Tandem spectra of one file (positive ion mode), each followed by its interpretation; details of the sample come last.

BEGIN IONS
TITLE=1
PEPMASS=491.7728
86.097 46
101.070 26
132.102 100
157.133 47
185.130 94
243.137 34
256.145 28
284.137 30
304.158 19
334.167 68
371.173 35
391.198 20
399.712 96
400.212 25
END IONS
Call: Low-mass fragments fit 101.070 C4H9N2O+, 86.097 C5H12N+. Possible markers: 86.097 (leucine or isoleucine immonium). Eluted at 3.9 min.

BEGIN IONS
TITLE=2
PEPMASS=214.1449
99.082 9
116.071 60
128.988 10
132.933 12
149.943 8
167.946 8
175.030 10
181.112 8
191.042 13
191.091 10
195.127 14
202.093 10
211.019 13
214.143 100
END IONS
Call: Ion formula probably C11H20NO3+. Eluted at 3.6 min.

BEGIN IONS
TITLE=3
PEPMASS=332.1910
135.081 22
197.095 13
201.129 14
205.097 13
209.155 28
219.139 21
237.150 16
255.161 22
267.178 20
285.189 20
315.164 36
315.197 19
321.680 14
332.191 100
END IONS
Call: Ion formula probably C16H30NO4S+. A better scan would help confirm this. Eluted at 4.0 min.

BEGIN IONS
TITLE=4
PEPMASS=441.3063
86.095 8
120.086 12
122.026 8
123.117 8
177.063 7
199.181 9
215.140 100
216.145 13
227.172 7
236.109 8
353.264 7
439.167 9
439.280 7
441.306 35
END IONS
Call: Ion formula probably C22H41N4O5+. A better scan would help confirm this. Eluted at 3.9 min.
Annotated peaks: m/z 123.117 C9H15+; m/z 177.063 C4H9N4O4+; m/z 199.181 C11H23N2O+; m/z 215.140 C10H19N2O3+; m/z 441.306 C22H41N4O5+ (precursor)

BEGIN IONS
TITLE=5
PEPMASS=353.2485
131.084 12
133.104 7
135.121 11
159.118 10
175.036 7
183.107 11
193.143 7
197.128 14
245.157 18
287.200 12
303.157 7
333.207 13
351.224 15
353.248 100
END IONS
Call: Ion formula probably C24H33O2+. Eluted at 4.3 min.

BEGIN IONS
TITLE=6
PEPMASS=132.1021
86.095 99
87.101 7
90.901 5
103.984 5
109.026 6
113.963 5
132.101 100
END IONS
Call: C6H14NO2+; most likely C6H13NO2 as [M+H]+. No structure assigned. Likely class: Carboxylic acids and derivatives. A better scan would help confirm this. Eluted at 3.7 min.
Ranked candidates for C6H13NO2 [M+H]+: Leucine, CC(C)CC(N)C(=O)O, p=0.27; other, p=0.73
Annotated peaks: m/z 86.095 C5H12N+ loss of CH2O2; m/z 132.101 C6H14NO2+ (precursor)

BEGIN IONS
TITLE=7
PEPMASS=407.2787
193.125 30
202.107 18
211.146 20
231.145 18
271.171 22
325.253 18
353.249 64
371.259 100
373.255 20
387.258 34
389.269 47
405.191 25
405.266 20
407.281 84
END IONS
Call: Ion formula C24H39O5+; adduct and structure open. Eluted at 4.2 min.

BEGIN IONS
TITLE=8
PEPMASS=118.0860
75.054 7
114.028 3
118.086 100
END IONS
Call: Ion formula probably C5H12NO2+. A better scan would help confirm this. Eluted at 4.3 min.

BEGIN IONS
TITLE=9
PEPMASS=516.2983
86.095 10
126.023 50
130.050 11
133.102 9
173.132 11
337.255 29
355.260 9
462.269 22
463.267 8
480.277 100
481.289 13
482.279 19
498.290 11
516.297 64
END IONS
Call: Tentatively taurohyocholic acid, CC(CCC(=O)NCCS(=O)(=O)O)C1CCC2C3C(O)C(O)C4CC(O)CCC4(C)C3CCC12C (C26H45NO7S, [M+H]+). Likely class: Steroids and steroid derivatives. Eluted at 4.0 min.
Ranked candidates for C26H45NO7S [M+H]+: taurohyocholic acid, CC(CCC(=O)NCCS(=O)(=O)O)C1CCC2C3C(O)C(O)C4CC(O)CCC4(C)C3CCC12C, p=0.52; CC(CCC(=O)NCCS(=O)(=O)O)C1CCC2C3CC(O)C4CC(O)CCC4(C)C3CC(O)C12C, p=0.07; CC(CCC(=O)NCCS(=O)(=O)O)C1CCC2C3(O)CCC4CC(O)CCC4(C)C3CC(O)C12C, p=0.05; other, p=0.36
Annotated peaks: m/z 126.023 C2H8NO3S+; m/z 130.050 C5H8NO3+; m/z 133.102 C10H13+; m/z 173.132 C13H17+; m/z 462.269 C26H40NO4S+ loss of 3 H2O; m/z 480.277 C26H42NO5S+ loss of 2 H2O; m/z 481.289 C26H43NO5S+•; m/z 498.290 C26H44NO6S+ loss of H2O; m/z 516.297 C26H46NO7S+ (precursor)

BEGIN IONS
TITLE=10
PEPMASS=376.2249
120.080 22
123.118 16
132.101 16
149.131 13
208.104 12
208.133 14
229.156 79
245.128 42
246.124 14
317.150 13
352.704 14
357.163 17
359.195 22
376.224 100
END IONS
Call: Ion formula probably C20H30N3O4+. A better scan would help confirm this. Eluted at 3.6 min.

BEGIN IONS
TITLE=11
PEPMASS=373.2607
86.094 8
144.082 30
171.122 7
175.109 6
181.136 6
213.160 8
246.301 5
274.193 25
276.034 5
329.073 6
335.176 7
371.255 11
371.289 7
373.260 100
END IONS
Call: Ion formula C21H33N4O2+; adduct and structure open. A better scan would help confirm this. Eluted at 3.7 min.

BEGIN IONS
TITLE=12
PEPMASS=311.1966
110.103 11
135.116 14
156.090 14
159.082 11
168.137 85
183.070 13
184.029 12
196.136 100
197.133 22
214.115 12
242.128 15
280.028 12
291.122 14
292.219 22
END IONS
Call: Ion formula probably C16H27N2O4+. A better scan would help confirm this. Much of the strong signal is not assigned to this ion. Eluted at 3.5 min.

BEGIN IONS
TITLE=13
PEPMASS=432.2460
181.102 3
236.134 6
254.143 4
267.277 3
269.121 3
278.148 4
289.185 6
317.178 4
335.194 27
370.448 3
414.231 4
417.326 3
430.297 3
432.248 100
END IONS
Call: Ion formula probably C21H35N3NaO5+. This ion alone may not settle the call. Eluted at 4.3 min.

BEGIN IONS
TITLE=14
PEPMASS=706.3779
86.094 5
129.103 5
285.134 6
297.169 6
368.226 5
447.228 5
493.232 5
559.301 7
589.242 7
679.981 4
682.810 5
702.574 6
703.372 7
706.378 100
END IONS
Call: C36H53N5NaO8+; most likely C36H53N5O8 as [M+Na]+. No structure assigned. Likely class: Carboxylic acids and derivatives. This ion alone may not settle the call. Eluted at 4.2 min.
Annotated peaks: m/z 129.103 C6H13N2O+; m/z 706.378 C36H53N5NaO8+ (precursor)

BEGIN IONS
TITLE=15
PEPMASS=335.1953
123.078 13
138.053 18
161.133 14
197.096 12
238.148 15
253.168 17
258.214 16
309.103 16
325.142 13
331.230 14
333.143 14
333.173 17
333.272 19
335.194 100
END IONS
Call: Ion formula probably C16H28N2NaO4+. This ion alone may not settle the call. Eluted at 4.1 min.

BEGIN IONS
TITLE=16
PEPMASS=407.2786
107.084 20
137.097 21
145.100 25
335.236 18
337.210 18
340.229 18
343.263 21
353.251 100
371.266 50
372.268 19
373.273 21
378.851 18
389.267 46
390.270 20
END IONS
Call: Losses from the precursor: H2O to 389.267, CH2O2 + H2O to 343.263. Low-mass fragments fit 137.097 C9H13O+. Eluted at 3.7 min.

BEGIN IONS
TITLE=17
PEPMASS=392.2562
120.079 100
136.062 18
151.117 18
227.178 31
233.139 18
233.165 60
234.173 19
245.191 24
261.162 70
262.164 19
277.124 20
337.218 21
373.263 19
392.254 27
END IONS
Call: C21H34N3O4+; most likely C21H33N3O4 as [M+H]+. No structure assigned. Eluted at 3.6 min.

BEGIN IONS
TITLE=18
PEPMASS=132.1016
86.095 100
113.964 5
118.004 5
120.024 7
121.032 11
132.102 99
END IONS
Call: Ion formula C6H14NO2+; adduct and structure open. A better scan would help confirm this. Eluted at 4.3 min.

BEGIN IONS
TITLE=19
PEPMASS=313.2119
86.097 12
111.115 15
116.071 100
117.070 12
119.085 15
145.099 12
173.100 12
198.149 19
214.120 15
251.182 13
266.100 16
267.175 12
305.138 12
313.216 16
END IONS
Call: Ion formula probably C16H29N2O4+. Eluted at 4.1 min.
Annotated peaks: m/z 86.097 C5H12N+; m/z 116.071 C5H10NO2+ loss of C11H19NO2; m/z 117.070 C9H9+ loss of C7H20N2O4; m/z 119.085 C9H11+ loss of C7H18N2O4; m/z 198.149 C11H20NO2+ loss of C5H9NO2; m/z 313.216 C16H29N2O4+ (precursor)

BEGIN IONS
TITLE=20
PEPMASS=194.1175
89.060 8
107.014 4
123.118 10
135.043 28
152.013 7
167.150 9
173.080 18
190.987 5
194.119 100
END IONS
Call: Ion formula C11H16NO2+; adduct and structure open. Eluted at 4.3 min.

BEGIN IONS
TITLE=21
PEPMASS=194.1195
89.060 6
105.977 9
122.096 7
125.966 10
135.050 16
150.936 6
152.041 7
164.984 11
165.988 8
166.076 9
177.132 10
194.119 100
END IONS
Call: Ion formula probably C11H16NO2+. A better scan would help confirm this. Eluted at 4.1 min.

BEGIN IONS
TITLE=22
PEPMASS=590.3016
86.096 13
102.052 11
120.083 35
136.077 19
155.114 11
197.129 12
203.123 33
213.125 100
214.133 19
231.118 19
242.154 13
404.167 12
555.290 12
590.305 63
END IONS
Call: C29H44N5O6S+; most likely C29H43N5O6S as [M+H]+. No structure assigned. Likely class: Polypeptides. A better scan would help confirm this. Eluted at 3.7 min.
Ranked candidates for C29H43N5O6S [M+H]+: CSCCC(NC(=O)C(N)C(C)C)C(=O)NC(Cc1ccccc1)C(=O)N1CCCC1C(=O)N1CCCC1C(=O)O (in silico), p=0.18; other, p=0.82
Annotated peaks: m/z 86.096 C5H12N+; m/z 136.077 C8H10NO+; m/z 197.129 C10H17N2O2+; m/z 203.123 C9H19N2OS+; m/z 213.125 C10H17N2O3+; m/z 214.133 C13H16N3+; m/z 231.118 C18H15+; m/z 242.154 C16H20NO+; m/z 555.290 C29H41N5O4S+•; m/z 590.305 C29H44N5O6S+ (precursor)

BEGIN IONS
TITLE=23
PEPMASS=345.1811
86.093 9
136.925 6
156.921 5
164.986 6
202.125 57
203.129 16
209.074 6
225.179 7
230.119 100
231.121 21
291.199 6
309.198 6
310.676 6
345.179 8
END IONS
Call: Ion formula probably C19H25N2O4+. A better scan would help confirm this. Eluted at 3.9 min.

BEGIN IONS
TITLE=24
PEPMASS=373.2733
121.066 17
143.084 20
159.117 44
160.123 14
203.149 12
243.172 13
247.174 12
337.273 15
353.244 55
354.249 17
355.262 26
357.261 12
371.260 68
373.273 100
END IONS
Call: Ion formula probably C24H37O3+. Eluted at 4.2 min.

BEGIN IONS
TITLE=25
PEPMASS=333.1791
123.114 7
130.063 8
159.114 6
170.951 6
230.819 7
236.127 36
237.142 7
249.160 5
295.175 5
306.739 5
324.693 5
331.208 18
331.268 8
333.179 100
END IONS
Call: Ion formula probably C16H26N2NaO4+. Eluted at 3.5 min.

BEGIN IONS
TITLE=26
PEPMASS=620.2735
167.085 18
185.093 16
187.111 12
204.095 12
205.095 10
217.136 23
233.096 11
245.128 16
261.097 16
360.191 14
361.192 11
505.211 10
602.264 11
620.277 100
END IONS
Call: C29H42N5O8S+; most likely C29H41N5O8S as [M+H]+. No structure assigned. Likely class: Polypeptides. A better scan would help confirm this. Eluted at 3.8 min.
Ranked candidates for C29H41N5O8S [M+H]+: CSCCC(NC(=O)C(N)CCC(=O)O)C(=O)N1CCCC1C(=O)NC(Cc1ccccc1)C(=O)N1CCCC1C(=O)O (in silico), p=0.19; other, p=0.81
Annotated peaks: m/z 185.093 C8H13N2O3+; m/z 187.111 C11H13N3+•; m/z 217.136 C10H21N2OS+; m/z 245.128 C14H17N2O2+; m/z 602.264 C29H40N5O7S+ loss of H2O; m/z 620.277 C29H42N5O8S+ (precursor)

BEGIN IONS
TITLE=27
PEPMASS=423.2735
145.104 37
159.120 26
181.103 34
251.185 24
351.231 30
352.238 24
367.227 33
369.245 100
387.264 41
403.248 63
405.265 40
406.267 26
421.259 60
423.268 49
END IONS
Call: Ion formula probably C24H39O6+. A better scan would help confirm this. Much of the strong signal is not assigned to this ion. Eluted at 4.0 min.

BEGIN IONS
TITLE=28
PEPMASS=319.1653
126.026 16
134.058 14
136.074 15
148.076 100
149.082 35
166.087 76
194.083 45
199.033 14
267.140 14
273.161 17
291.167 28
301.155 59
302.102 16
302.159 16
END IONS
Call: C17H23N2O4+; most likely C17H22N2O4 as [M+H]+. No structure assigned. Eluted at 3.6 min.

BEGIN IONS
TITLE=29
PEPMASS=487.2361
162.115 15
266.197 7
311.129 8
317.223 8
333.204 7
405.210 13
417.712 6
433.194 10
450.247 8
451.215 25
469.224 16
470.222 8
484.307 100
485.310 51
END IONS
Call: Ion formula probably C24H39O8S+. A better scan would help confirm this. Much of the strong signal is not assigned to this ion. Eluted at 4.2 min.

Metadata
Organism or sample type: Mus musculus
Acquired on: maXis
Preparation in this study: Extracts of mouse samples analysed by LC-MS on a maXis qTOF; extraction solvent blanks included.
Genotype: Cd8a knockout
Model: MUP-uPA
Project: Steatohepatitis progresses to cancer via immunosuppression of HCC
